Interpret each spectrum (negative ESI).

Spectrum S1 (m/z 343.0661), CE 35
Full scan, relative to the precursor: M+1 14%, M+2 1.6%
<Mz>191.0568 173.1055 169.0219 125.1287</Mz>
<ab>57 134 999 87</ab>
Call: Best ion formula, uncertain: C14H15O10-. This scan alone may not settle the call. Much of the strong signal is not assigned to this ion. RT 852 s.

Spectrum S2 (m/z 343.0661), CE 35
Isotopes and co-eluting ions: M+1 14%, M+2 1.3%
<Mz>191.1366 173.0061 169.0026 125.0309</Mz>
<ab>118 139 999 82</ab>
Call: Best ion formula, uncertain: C14H15O10-. This scan alone may not settle the call. Much of the strong signal is not assigned to this ion. RT 847 s.

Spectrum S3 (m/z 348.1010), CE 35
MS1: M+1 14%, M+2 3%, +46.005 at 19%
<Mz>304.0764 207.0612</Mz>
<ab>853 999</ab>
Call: Tentatively Ampicillin, CC1(C)SC2C(NC(=O)C(N)c3ccccc3)C(=O)N2C1C(=O)O or a related isomer (C16H19N3O4S, [M-H]-). RT 811 s.
Peak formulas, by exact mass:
- 207.0612 C10H11N2OS-
- 304.0764 C14H14N3O3S- (loss of C2H4O)
Possible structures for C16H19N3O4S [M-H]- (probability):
- Ampicillin, CC1(C)SC2C(NC(=O)C(N)c3ccccc3)C(=O)N2C1C(=O)O (0.49)
- Penicillin T, CC1(C)SC2C(NC(=O)Cc3ccc(N)cc3)C(=O)N2C1C(=O)O (0.07)
- none of these (0.44)

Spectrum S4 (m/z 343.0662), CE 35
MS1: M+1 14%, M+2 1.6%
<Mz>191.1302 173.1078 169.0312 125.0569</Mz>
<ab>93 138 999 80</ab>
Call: Best ion formula, uncertain: C14H15O10-. This scan alone may not settle the call. Much of the strong signal is not assigned to this ion. RT 849 s.

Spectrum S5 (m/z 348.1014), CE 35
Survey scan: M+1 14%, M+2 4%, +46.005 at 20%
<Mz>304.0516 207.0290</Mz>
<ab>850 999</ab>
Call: Tentatively Ampicillin, CC1(C)SC2C(NC(=O)C(N)c3ccccc3)C(=O)N2C1C(=O)O or a related isomer (C16H19N3O4S, [M-H]-). This scan alone may not settle the call. RT 844 s.
Possible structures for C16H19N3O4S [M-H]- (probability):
- Ampicillin, CC1(C)SC2C(NC(=O)C(N)c3ccccc3)C(=O)N2C1C(=O)O (0.56)
- CC1(C)SC2CN(NC(=O)Cc3ccccc3)C(=O)N2C1C(=O)O (0.06)
- Penicillin T, CC1(C)SC2C(NC(=O)Cc3ccc(N)cc3)C(=O)N2C1C(=O)O (0.06)
- cephradine, CC1=C(C(=O)O)N2C(=O)C(NC(=O)C(N)C3=CCC=CC3)C2SC1 (0.04)
- none of these (0.28)

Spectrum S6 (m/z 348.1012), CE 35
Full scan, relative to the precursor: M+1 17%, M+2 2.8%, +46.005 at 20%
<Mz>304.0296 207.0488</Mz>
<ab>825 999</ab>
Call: Likely Ampicillin, CC1(C)SC2C(NC(=O)C(N)c3ccccc3)C(=O)N2C1C(=O)O or a close isomer (C16H19N3O4S, [M-H]-). This scan alone may not settle the call. RT 804 s.
Peak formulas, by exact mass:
- 207.0488 C11H11O2S-
Possible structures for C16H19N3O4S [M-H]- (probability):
- Ampicillin, CC1(C)SC2C(NC(=O)C(N)c3ccccc3)C(=O)N2C1C(=O)O (0.16)
- Penicillin T, CC1(C)SC2C(NC(=O)Cc3ccc(N)cc3)C(=O)N2C1C(=O)O (0.03)
- none of these (0.81)

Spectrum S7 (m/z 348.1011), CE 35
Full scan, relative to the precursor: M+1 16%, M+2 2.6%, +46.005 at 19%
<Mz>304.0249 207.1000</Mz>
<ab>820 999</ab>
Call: Tentatively Ampicillin, CC1(C)SC2C(NC(=O)C(N)c3ccccc3)C(=O)N2C1C(=O)O or a related isomer (C16H19N3O4S, [M-H]-). This scan alone may not settle the call. RT 835 s.
Possible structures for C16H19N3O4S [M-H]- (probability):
- Ampicillin, CC1(C)SC2C(NC(=O)C(N)c3ccccc3)C(=O)N2C1C(=O)O (0.56)
- CC1(C)SC2CN(NC(=O)Cc3ccccc3)C(=O)N2C1C(=O)O (0.06)
- Penicillin T, CC1(C)SC2C(NC(=O)Cc3ccc(N)cc3)C(=O)N2C1C(=O)O (0.06)
- cephradine, CC1=C(C(=O)O)N2C(=O)C(NC(=O)C(N)C3=CCC=CC3)C2SC1 (0.04)
- none of these (0.28)

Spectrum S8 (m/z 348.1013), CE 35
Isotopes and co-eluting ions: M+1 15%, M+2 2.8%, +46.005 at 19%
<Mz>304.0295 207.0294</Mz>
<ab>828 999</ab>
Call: Tentatively Ampicillin, CC1(C)SC2C(NC(=O)C(N)c3ccccc3)C(=O)N2C1C(=O)O or a related isomer (C16H19N3O4S, [M-H]-). This scan alone may not settle the call. RT 787 s.
Possible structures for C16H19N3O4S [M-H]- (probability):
- Ampicillin, CC1(C)SC2C(NC(=O)C(N)c3ccccc3)C(=O)N2C1C(=O)O (0.56)
- CC1(C)SC2CN(NC(=O)Cc3ccccc3)C(=O)N2C1C(=O)O (0.06)
- Penicillin T, CC1(C)SC2C(NC(=O)Cc3ccc(N)cc3)C(=O)N2C1C(=O)O (0.06)
- cephradine, CC1=C(C(=O)O)N2C(=O)C(NC(=O)C(N)C3=CCC=CC3)C2SC1 (0.04)
- none of these (0.28)

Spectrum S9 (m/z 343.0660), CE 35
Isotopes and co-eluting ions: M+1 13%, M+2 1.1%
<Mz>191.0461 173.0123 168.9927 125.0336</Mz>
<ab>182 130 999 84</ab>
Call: Best ion formula, uncertain: C14H15O10-. This scan alone may not settle the call. Much of the strong signal is not assigned to this ion. RT 846 s.

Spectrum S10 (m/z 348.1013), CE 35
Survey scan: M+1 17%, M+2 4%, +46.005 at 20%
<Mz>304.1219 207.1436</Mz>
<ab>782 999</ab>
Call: Best ion formula, uncertain: C16H18N3O4S-. This scan alone may not settle the call. Much of the strong signal is not assigned to this ion. RT 842 s.

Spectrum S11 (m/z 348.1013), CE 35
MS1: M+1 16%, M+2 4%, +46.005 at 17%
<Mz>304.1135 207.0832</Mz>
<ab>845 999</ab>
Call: Likely Ampicillin, CC1(C)SC2C(NC(=O)C(N)c3ccccc3)C(=O)N2C1C(=O)O or a close isomer (C16H19N3O4S, [M-H]-). This scan alone may not settle the call. RT 803 s.
Peak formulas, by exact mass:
- 304.1135 C15H18N3O2S- (loss of CO2)
Possible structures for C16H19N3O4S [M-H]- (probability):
- Ampicillin, CC1(C)SC2C(NC(=O)C(N)c3ccccc3)C(=O)N2C1C(=O)O (0.16)
- Penicillin T, CC1(C)SC2C(NC(=O)Cc3ccc(N)cc3)C(=O)N2C1C(=O)O (0.03)
- none of these (0.81)

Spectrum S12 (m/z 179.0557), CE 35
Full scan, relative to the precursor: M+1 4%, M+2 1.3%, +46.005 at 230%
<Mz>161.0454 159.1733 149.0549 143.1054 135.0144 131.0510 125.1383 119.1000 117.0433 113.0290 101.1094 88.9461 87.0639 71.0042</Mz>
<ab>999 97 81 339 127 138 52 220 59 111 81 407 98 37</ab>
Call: Best ion formula, uncertain: C6H11O6-. Much of the strong signal is not assigned to this ion. RT 782 s.

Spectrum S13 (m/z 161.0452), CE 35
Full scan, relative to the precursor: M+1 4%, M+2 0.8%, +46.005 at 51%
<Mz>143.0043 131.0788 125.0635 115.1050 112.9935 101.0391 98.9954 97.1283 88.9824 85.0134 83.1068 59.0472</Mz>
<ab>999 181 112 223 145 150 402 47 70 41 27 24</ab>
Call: Best ion formula, uncertain: C6H9O5-. This scan alone may not settle the call. Much of the strong signal is not assigned to this ion. RT 743 s.

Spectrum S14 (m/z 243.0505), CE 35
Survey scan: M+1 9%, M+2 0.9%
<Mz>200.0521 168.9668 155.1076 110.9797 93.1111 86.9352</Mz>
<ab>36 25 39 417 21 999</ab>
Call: Reads as inorganic or metal-containing ion. RT 854 s.

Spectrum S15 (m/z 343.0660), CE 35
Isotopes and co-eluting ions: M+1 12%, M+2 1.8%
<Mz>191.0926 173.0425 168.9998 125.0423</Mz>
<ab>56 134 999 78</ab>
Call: Best ion formula, uncertain: C14H15O10-. This scan alone may not settle the call. RT 854 s.
Peak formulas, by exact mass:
- 168.9998 C3H5O8-
Possible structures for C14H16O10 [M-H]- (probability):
- Theogallin, O=C(OC1CC(O)(C(=O)O)CC(O)C1O)c1cc(O)c(O)c(O)c1 (0.21)
- 4-O-Galloylquinic acid, O=C(OC1C(O)CC(O)(C(=O)O)CC1O)c1cc(O)c(O)c(O)c1 (0.03)
- none of these (0.76)

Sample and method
Listed for the study as a whole: Jatropha curcas, blank sample
Mass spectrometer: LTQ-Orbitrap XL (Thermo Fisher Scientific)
This injection: isolate: KDRI2022_SE15_JC0002; organism: Jatropha curcas; tissue: fruit
Project: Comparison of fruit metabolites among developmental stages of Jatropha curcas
